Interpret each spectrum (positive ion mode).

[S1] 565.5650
57.0335	6	C3H5O+
61.0742	7
281.2923	14	C18H37N2+
282.2798	100	C18H36NO+
283.2846	20
284.2835	3
299.3007	3
309.3244	10	C20H41N2+
310.3109	99	C20H40NO+
311.3145	25
Annotation?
Likely N-[2-(hexadecanoylamino)ethyl]octadecanamide, CCCCCCCCCCCCCCCCCC(=O)NCCNC(=O)CCCCCCCCCCCCCCC or a close isomer (C36H72N2O2, [M+H]+). Retention time: 4.8 min.
Chance of each structure for C36H72N2O2 [M+H]+: 0.72 N-[2-(hexadecanoylamino)ethyl]octadecanamide, CCCCCCCCCCCCCCCCCC(=O)NCCNC(=O)CCCCCCCCCCCCCCC | 0.28 none of these

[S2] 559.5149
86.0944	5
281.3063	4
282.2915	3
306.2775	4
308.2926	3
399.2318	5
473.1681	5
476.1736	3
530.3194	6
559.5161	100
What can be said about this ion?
The ion is C34H68N2NaO2+. Another ion of the same compound would help confirm this. Retention time: 5.0 min.

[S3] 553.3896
57.0315	66
57.0703	22	C4H9+
73.0321	66
85.0990	41
87.0425	100	C4H7O2+
89.0584	60
130.1570	17
298.2692	18
312.1708	17
313.1816	28
Which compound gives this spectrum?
Tentative composition C30H58NaO5S+. This scan alone may not settle the call. Retention time: 5.0 min.
Chance of each structure for C30H58O5S [M+Na]+: 0.24 Didodecyl 3,3'-sulphinylbispropionate, CCCCCCCCCCCCOC(=O)CC[S+]([O-])CCC(=O)OCCCCCCCCCCCC | 0.76 none of these

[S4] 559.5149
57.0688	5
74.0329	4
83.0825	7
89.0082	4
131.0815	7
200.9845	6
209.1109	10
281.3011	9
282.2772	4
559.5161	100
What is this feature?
The ion is C34H68N2NaO2+. Another ion of the same compound would help confirm this. Retention time: 5.1 min.

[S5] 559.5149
87.0437	3	C4H7O2+
172.0381	10
205.9973	3
222.1602	10
280.2589	3	C16H35NNaO+
282.2719	2
318.2378	8	C18H33NNaO2+
458.3083	3
543.5206	2
559.5183	100	C34H68N2NaO2+ precursor
What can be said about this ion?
Tentatively N-[2-(hexadecanoylamino)ethyl]hexadecanamide, CCCCCCCCCCCCCCCC(=O)NCCNC(=O)CCCCCCCCCCCCCCC or a related isomer (C34H68N2O2, [M+Na]+). Likely class: Fatty Acyls. Another ion of the same compound would help confirm this. Retention time: 5.1 min.

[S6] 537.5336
61.0765	7	C2H9N2+
85.1028	2
109.1017	3
281.2936	14	C18H37N2+
282.2792	100	C18H36NO+
283.2831	19
284.2815	2
Identity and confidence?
Tentatively N-[2-(hexadecanoylamino)ethyl]hexadecanamide, CCCCCCCCCCCCCCCC(=O)NCCNC(=O)CCCCCCCCCCCCCCC or a related isomer (C34H68N2O2, [M+H]+). Likely class: Fatty Acyls. Retention time: 5.2 min.
Chance of each structure for C34H68N2O2 [M+H]+: 0.66 N-[2-(hexadecanoylamino)ethyl]hexadecanamide, CCCCCCCCCCCCCCCC(=O)NCCNC(=O)CCCCCCCCCCCCCCC | 0.34 none of these

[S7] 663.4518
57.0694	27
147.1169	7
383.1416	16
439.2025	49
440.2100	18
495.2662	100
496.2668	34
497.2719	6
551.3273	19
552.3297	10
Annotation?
By mass alone: 147.1169 C11H15+, 57.0694 C4H9+. Formula: undetermined. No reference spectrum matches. Retention time: 5.3 min.

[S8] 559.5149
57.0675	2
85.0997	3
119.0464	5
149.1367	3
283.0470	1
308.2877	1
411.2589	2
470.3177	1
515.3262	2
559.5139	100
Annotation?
The ion is C34H68N2NaO2+. Another ion of the same compound would help confirm this. Retention time: 5.1 min.

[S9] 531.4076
57.0692	63	C4H9+
58.0731	12
71.0858	19	C5H11+
73.0274	41	C3H5O2+
77.0050	10	C2H5OS+
83.0850	6	C6H11+
85.1015	14	C6H13+
104.9998	100	C3H5O2S+
106.0031	6
177.0172	6
Best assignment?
Likely CCCCCCCCCCCCOC(=O)CCSCCC(=O)OCCCCCCC(O)CCCCC or a close isomer (C30H58O5S, [M+H]+). Likely class: Carboxylic acids and derivatives. Retention time: 5.0 min.
Chance of each structure for C30H58O5S [M+H]+: 0.30 Didodecyl 3,3'-sulphinylbispropionate, CCCCCCCCCCCCOC(=O)CC[S+]([O-])CCC(=O)OCCCCCCCCCCCC | 0.05 CCCCCCCCCCCCOC(=O)CCSCCC(=O)OCCCCCCC(O)CCCCC | 0.04 CCCCCCCCCCCCOC(=O)CCSCC(O)C(=O)OCCCCCCCCCCCC | 0.03 CC(C)CCCCCCCCCOC(=O)CC[S+]([O-])CCC(=O)OCCCCCCCCCC(C)C (in silico) | 0.03 CCCCCCCCCCCCOC(=O)CCSCCC(=O)OCCCCCCCCCCCCO (in silico) | 0.55 none of these

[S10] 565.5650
57.0326	3
61.0762	3
281.2961	11	C18H37N2+
282.2793	100	C18H36NO+
283.2849	19
299.3067	2
309.3258	7	C20H41N2+
310.3105	93	C20H40NO+
311.3156	15
What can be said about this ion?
Likely N-[2-(hexadecanoylamino)ethyl]octadecanamide, CCCCCCCCCCCCCCCCCC(=O)NCCNC(=O)CCCCCCCCCCCCCCC or a close isomer (C36H72N2O2, [M+H]+). Likely class: Fatty Acyls. Retention time: 4.7 min.
Chance of each structure for C36H72N2O2 [M+H]+: 0.73 N-[2-(hexadecanoylamino)ethyl]octadecanamide, CCCCCCCCCCCCCCCCCC(=O)NCCNC(=O)CCCCCCCCCCCCCCC | 0.27 none of these

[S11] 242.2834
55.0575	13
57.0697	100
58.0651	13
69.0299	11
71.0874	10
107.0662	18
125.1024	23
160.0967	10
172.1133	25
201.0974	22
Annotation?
The ion is C16H36N+. Some main peaks are unassigned, so the spectrum may be mixed. Retention time: 5.2 min.

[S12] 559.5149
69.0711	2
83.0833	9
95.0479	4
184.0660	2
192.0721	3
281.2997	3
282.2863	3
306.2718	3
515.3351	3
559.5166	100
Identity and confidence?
The ion is C34H68N2NaO2+. Another ion of the same compound would help confirm this. Retention time: 5.0 min.

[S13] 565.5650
57.0684	4	C4H9+
61.0748	8	C2H9N2+
281.2951	14	C18H37N2+
282.2801	100	C18H36NO+
283.2831	21
299.3044	5	C18H39N2O+
309.3256	9	C20H41N2+
310.3102	100	C20H40NO+
311.3140	24
312.3131	5
What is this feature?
Likely N-[2-(hexadecanoylamino)ethyl]octadecanamide, CCCCCCCCCCCCCCCCCC(=O)NCCNC(=O)CCCCCCCCCCCCCCC or a close isomer (C36H72N2O2, [M+H]+). Likely class: Fatty Acyls. Retention time: 4.7 min.
Chance of each structure for C36H72N2O2 [M+H]+: 0.73 N-[2-(hexadecanoylamino)ethyl]octadecanamide, CCCCCCCCCCCCCCCCCC(=O)NCCNC(=O)CCCCCCCCCCCCCCC | 0.27 none of these

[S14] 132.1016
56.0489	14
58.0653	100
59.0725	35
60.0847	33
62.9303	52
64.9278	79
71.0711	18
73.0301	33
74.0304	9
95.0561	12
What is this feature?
The ion is C6H14NO2+. Some main peaks are unassigned, so the spectrum may be mixed. Retention time: 5.4 min.

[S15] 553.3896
59.0505	24	C3H7O+
71.0830	26
81.0709	43	C6H9+
85.0987	35
87.0424	24
280.2621	4
313.1795	100	C15H30NaO3S+
314.1931	47
Annotation?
Tentative composition C30H58NaO5S+. This scan alone may not settle the call. Retention time: 5.0 min.
Chance of each structure for C30H58O5S [M+Na]+: 0.24 Didodecyl 3,3'-sulphinylbispropionate, CCCCCCCCCCCCOC(=O)CC[S+]([O-])CCC(=O)OCCCCCCCCCCCC | 0.76 none of these

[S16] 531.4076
55.0184	15	C3H3O+
57.0705	84	C4H9+
69.0707	9	C5H9+
71.0861	34	C5H11+
73.0283	63	C3H5O2+
77.0037	22
85.1010	20	C6H13+
97.1008	9	C7H13+
105.0010	100	C3H5O2S+
106.9959	7
What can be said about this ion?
Likely CCCCCCCCCCCCOC(=O)CCSCCC(=O)OCCCCCCC(O)CCCCC or a close isomer (C30H58O5S, [M+H]+). Likely class: Carboxylic acids and derivatives. Retention time: 5.0 min.
Chance of each structure for C30H58O5S [M+H]+: 0.30 Didodecyl 3,3'-sulphinylbispropionate, CCCCCCCCCCCCOC(=O)CC[S+]([O-])CCC(=O)OCCCCCCCCCCCC | 0.05 CCCCCCCCCCCCOC(=O)CCSCCC(=O)OCCCCCCC(O)CCCCC | 0.04 CCCCCCCCCCCCOC(=O)CCSCC(O)C(=O)OCCCCCCCCCCCC | 0.03 CC(C)CCCCCCCCCOC(=O)CC[S+]([O-])CCC(=O)OCCCCCCCCCC(C)C (in silico) | 0.03 CCCCCCCCCCCCOC(=O)CCSCCC(=O)OCCCCCCCCCCCCO (in silico) | 0.55 none of these

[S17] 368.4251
57.0704	56	C4H9+
58.0650	12	C3H8N+
58.0725	12
59.0466	10
60.0814	100	C3H10N+
71.0857	28	C5H11+
72.0896	7
73.0461	6
85.0993	7
368.4207	28	C25H54N+ precursor
What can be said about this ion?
Likely docosyl(trimethyl)azanium, CCCCCCCCCCCCCCCCCCCCCC[N+](C)(C)C or a close isomer (C25H54N, [M]+). Retention time: 5.4 min.
Chance of each structure for C25H54N [M]+: 0.76 docosyl(trimethyl)azanium, CCCCCCCCCCCCCCCCCCCCCC[N+](C)(C)C | 0.24 none of these

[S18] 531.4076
55.0184	15	C3H3O+
55.0539	9	C4H7+
57.0698	59	C4H9+
71.0847	43	C5H11+
73.0289	59	C3H5O2+
77.0043	11	C2H5OS+
83.0837	16
85.1019	22	C6H13+
89.0061	11	C3H5OS+
105.0017	100	C3H5O2S+
Annotation?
Likely CCCCCCCCCCCCOC(=O)CCSCCC(=O)OCCCCCCC(O)CCCCC or a close isomer (C30H58O5S, [M+H]+). Retention time: 5.0 min.
Chance of each structure for C30H58O5S [M+H]+: 0.30 Didodecyl 3,3'-sulphinylbispropionate, CCCCCCCCCCCCOC(=O)CC[S+]([O-])CCC(=O)OCCCCCCCCCCCC | 0.05 CCCCCCCCCCCCOC(=O)CCSCCC(=O)OCCCCCCC(O)CCCCC | 0.04 CCCCCCCCCCCCOC(=O)CCSCC(O)C(=O)OCCCCCCCCCCCC | 0.03 CC(C)CCCCCCCCCOC(=O)CC[S+]([O-])CCC(=O)OCCCCCCCCCC(C)C (in silico) | 0.03 CCCCCCCCCCCCOC(=O)CCSCCC(=O)OCCCCCCCCCCCCO (in silico) | 0.55 none of these

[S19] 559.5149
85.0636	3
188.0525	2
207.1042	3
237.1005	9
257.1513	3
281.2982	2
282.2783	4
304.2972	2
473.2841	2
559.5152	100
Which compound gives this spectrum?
The ion is C34H68N2NaO2+. Another ion of the same compound would help confirm this. Retention time: 5.1 min.

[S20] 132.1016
56.0487	5	C3H6N+ (C3H8O2 lost)
58.0647	100	C3H8N+ (C3H6O2 lost)
59.0682	3
60.0802	23	C3H10N+ (C3H4O2 lost)
62.9312	18
64.9275	6
65.0371	7	C5H5+ (CH9NO2 lost)
79.0513	5
Annotation?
The ion is C6H14NO2+. This scan alone may not settle the call. Retention time: 5.2 min.
Chance of each structure: 0.23 Beta-alanine betaine, C[N+](C)(C)CCC(=O)[O-] as [M]+ | 0.06 Alanine betaine, CC(C(=O)[O-])[N+](C)(C)C as [M+H]+ | 0.05 (3-hydroxy-2-oxopropyl)-trimethylazanium, C[N+](C)(C)CC(=O)CO as [M]+ | 0.04 (2-methoxy-2-oxoethyl)-trimethylazanium, COC(=O)C[N+](C)(C)C as [M]+ | 0.62 none of these

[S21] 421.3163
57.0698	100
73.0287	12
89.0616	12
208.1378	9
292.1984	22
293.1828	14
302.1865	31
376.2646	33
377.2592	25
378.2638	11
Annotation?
By mass alone: 73.0287 C3H5O2+, 57.0698 C4H9+. Formula: undetermined. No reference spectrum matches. Retention time: 5.5 min.

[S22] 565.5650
57.0338	5	C3H5O+
57.0704	9	C4H9+
61.0753	10	C2H9N2+
85.1018	5	C6H13+
281.2943	24	C18H37N2+
282.2791	88	C18H36NO+
283.2829	25
309.3245	9	C20H41N2+
310.3103	100	C20H40NO+
311.3133	19
Which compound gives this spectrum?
Likely N-[2-(hexadecanoylamino)ethyl]octadecanamide, CCCCCCCCCCCCCCCCCC(=O)NCCNC(=O)CCCCCCCCCCCCCCC or a close isomer (C36H72N2O2, [M+H]+). Retention time: 4.8 min.
Chance of each structure for C36H72N2O2 [M+H]+: 0.71 N-[2-(hexadecanoylamino)ethyl]octadecanamide, CCCCCCCCCCCCCCCCCC(=O)NCCNC(=O)CCCCCCCCCCCCCCC | 0.29 none of these

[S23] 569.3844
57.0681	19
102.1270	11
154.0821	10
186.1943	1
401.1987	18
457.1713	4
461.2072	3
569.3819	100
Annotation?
The ion is C30H58NaO6S+. Another ion of the same compound would help confirm this. Retention time: 4.8 min.

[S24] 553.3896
57.0708	38	C4H9+
59.0494	25	C3H7O+
71.0861	57	C5H11+
73.0276	100	C3H5O2+
74.0330	35
87.0451	57	C4H7O2+
89.0589	15
90.0629	14
312.1740	20
313.1827	47
What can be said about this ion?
Tentative composition C30H58NaO5S+. This scan alone may not settle the call. Retention time: 5.0 min.
Chance of each structure for C30H58O5S [M+Na]+: 0.24 Didodecyl 3,3'-sulphinylbispropionate, CCCCCCCCCCCCOC(=O)CC[S+]([O-])CCC(=O)OCCCCCCCCCCCC | 0.76 none of these

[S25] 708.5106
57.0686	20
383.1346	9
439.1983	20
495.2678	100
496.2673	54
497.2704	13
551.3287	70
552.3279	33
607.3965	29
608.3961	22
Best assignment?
By mass alone: 57.0686 C4H9+. Candidate ion formulas, none certain: C37H75NO9P+ (score 0.13, explains 89%). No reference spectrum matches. Retention time: 5.3 min.

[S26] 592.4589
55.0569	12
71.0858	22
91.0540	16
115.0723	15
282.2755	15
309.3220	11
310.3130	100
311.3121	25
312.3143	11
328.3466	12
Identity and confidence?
By mass alone: 91.0540 C7H7+, 71.0858 C5H11+. Formula: undetermined. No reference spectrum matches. Retention time: 4.8 min.

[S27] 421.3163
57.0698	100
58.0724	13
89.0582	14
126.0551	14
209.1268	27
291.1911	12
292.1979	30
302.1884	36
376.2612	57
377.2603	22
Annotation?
Mass differences fit C2H7N to 376.2612. By mass alone: 89.0582 C4H9O2+, 57.0698 C4H9+. Formula: undetermined. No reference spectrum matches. Retention time: 5.4 min.

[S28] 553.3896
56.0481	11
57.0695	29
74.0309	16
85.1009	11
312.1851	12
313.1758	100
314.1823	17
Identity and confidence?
Tentative composition C30H58NaO5S+. This scan alone may not settle the call. Some main peaks are unassigned, so the spectrum may be mixed. Retention time: 5.0 min.

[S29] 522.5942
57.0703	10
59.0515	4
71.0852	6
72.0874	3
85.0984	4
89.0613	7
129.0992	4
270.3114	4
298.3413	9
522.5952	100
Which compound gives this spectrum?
Tentative composition C36H76N+. Retention time: 5.3 min.

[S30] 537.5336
61.0746	4
281.2958	12	C18H37N2+
282.2794	100	C18H36NO+
283.2811	24
285.2857	3
Annotation?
Tentatively N-[2-(hexadecanoylamino)ethyl]hexadecanamide, CCCCCCCCCCCCCCCC(=O)NCCNC(=O)CCCCCCCCCCCCCCC or a related isomer (C34H68N2O2, [M+H]+). Retention time: 5.1 min.
Chance of each structure for C34H68N2O2 [M+H]+: 0.65 N-[2-(hexadecanoylamino)ethyl]hexadecanamide, CCCCCCCCCCCCCCCC(=O)NCCNC(=O)CCCCCCCCCCCCCCC | 0.35 none of these

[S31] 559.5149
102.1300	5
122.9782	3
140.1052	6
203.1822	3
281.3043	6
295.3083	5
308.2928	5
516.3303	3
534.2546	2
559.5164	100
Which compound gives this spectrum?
The ion is C34H68N2NaO2+. Another ion of the same compound would help confirm this. Retention time: 5.1 min.

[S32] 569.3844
57.0688	23	C4H9+
71.0835	22
115.0517	17
401.1953	35	C18H34NaO6S+
492.4612	5
566.0189	2
569.3856	100	C30H58NaO6S+ precursor
What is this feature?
C30H58NaO6S+; most likely C30H58O6S as [M+Na]+. No structure assigned. Another ion of the same compound would help confirm this. Retention time: 4.8 min.

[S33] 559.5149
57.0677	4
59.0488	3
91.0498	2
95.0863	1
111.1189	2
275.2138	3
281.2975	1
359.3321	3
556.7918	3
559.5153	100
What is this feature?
The ion is C34H68N2NaO2+. Another ion of the same compound would help confirm this. Retention time: 5.1 min.

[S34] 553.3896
74.0574	68
149.0189	37
312.1704	45
313.1784	100	C15H30NaO3S+
313.8554	2
Annotation?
Tentative composition C30H58NaO5S+. This scan alone may not settle the call. Retention time: 4.9 min.
Chance of each structure for C30H58O5S [M+Na]+: 0.24 Didodecyl 3,3'-sulphinylbispropionate, CCCCCCCCCCCCOC(=O)CC[S+]([O-])CCC(=O)OCCCCCCCCCCCC | 0.76 none of these

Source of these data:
Species named by the depositors: Marine sponges, algae and tunicates
Study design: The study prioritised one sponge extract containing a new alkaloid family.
Extract: n-BuOH partition of EtOH extract
Material: marine sponge n-BuOH extract
Method: UPLC-QTOF MS/MS, Agilent 6545
Study: Marine Specimens Lab
Accession: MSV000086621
